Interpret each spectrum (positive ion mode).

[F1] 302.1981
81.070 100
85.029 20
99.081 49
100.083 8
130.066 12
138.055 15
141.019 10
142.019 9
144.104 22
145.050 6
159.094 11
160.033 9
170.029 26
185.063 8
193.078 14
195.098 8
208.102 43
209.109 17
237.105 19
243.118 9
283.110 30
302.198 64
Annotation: Best ion formula, uncertain: C15H28NO5+. (p = 0.83). Retention 2.7 min.
Peaks:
302.198 C15H28NO5+ (precursor)
145.050 C6H9O4+
144.104 C7H14NO2+
141.019 C6H5O4+
138.055 C7H8NO2+
130.066 C9H8N+
99.081 C6H11O+
85.029 C4H5O2+
81.070 C6H9+

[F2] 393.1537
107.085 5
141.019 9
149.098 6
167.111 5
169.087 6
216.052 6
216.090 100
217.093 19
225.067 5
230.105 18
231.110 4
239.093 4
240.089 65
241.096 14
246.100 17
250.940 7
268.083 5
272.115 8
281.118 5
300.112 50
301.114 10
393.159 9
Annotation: Tentatively COC(=O)NC(C(=O)OC)C(O)Cc1c(C)nc2n(C)c3nc[nH]c3c(=O)n12 (C16H20N6O6, [M+H]+). (p = 0.63). Retention 2.8 min.
Structure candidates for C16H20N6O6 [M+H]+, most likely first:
COC(=O)NC(C(=O)OC)C(O)Cc1c(C)nc2n(C)c3nc[nH]c3c(=O)n12 63%
COC(=O)NC(CC(O)c1c(C)nc2n(C)c3nc[nH]c3c(=O)n12)C(=O)OC (in silico) 3%
other 34%
Peaks:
393.159 C16H21N6O6+ (precursor)
300.112 C14H14N5O3+
241.096 C9H13N4O4+
169.087 C9H13O3+
149.098 C10H13O+
141.019 C6H5O4+
107.085 C8H11+

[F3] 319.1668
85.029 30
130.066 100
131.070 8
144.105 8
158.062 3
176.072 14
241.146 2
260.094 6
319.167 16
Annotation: Tentatively C[N+](C)(C)CC(CC(=O)[O-])OC(=O)Cc1c[nH]c2ccccc12 (C17H22N2O4, [M+H]+). (p = 0.64). Retention 2.9 min.
Structure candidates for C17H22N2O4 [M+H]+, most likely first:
C[N+](C)(C)CC(CC(=O)[O-])OC(=O)Cc1c[nH]c2ccccc12 64%
other 36%
Peaks:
319.167 C17H23N2O4+ (precursor)
260.094 C14H14NO4+
176.072 C10H10NO2+
130.066 C9H8N+
85.029 C4H5O2+

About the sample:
Source: Homo sapiens
Mass spectrometer: impact
Study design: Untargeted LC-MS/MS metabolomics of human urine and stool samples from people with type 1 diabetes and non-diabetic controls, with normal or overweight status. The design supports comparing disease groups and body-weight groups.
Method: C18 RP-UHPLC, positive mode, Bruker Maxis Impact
Material: Urine
Clinical group: type 1 diabetes
Project: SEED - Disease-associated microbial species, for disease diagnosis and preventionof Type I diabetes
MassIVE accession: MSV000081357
